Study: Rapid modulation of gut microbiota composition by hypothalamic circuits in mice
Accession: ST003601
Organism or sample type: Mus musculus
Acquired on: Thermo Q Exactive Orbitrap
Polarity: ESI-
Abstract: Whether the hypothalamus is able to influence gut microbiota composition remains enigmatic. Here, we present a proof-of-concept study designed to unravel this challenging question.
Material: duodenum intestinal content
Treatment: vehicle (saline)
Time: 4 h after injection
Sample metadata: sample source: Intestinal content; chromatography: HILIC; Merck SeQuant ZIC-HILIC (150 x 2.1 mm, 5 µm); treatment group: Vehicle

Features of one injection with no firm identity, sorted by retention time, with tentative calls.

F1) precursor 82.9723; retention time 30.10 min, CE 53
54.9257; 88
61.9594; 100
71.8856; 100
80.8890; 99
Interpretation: Likely inorganic or metal-containing ion. Estimated probability 0.65. The spectrum may be mixed.

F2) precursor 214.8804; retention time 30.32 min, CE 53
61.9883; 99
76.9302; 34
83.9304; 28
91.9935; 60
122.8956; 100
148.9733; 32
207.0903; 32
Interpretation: Likely inorganic or metal-containing ion. This scan alone may not settle the call. Estimated probability 0.78.

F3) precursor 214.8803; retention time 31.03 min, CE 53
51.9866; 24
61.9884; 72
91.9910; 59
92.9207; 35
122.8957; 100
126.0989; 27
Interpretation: Likely inorganic or metal-containing ion. This scan alone may not settle the call. Estimated probability 0.78.

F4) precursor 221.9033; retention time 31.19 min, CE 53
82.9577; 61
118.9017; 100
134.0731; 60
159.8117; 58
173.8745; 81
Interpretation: Likely inorganic or metal-containing ion. Estimated probability 0.65.

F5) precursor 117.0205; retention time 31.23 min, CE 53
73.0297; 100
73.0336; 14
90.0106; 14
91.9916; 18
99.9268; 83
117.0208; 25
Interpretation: Losses from the precursor: HCN to 90.0106, CO2 to 73.0297. Small ions: 73.0297 C3H5O2-.

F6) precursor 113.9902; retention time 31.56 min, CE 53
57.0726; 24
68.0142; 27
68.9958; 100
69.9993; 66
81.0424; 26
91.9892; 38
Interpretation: Losses from the precursor: CO2 to 69.9993. Small ions: 68.0142 C3H2NO-.

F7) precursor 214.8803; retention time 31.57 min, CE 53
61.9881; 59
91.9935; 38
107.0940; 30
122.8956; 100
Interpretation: Likely inorganic or metal-containing ion. This scan alone may not settle the call. Estimated probability 0.78.

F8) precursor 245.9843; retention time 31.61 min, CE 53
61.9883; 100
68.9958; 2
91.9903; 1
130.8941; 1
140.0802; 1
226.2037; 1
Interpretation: Candidate ion formulas, none certain: C4H9NO7PS-, score 0.28.

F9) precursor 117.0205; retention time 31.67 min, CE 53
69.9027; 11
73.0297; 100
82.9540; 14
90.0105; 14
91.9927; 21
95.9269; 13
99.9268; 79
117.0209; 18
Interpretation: Losses from the precursor: HCN to 90.0105, CO2 to 73.0297. Small ions: 73.0297 C3H5O2-.

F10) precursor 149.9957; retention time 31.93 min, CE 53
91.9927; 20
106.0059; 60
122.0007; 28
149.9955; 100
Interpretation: Best ion formula, uncertain: C3H5NO4P-. Estimated probability 0.61.
Assigned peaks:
- 122.0007 = C2H5NO3P-
- 149.9955 = C3H5NO4P- precursor

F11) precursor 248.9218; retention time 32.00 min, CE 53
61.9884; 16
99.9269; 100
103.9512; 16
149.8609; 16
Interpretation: Likely inorganic or metal-containing ion. Estimated probability 0.65.

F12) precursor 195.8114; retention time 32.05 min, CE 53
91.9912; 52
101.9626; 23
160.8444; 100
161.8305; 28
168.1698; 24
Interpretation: Likely inorganic or metal-containing ion. Estimated probability 0.65.

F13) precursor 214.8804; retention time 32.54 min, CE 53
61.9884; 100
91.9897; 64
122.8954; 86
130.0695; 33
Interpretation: Likely inorganic or metal-containing ion. This scan alone may not settle the call. Estimated probability 0.75.
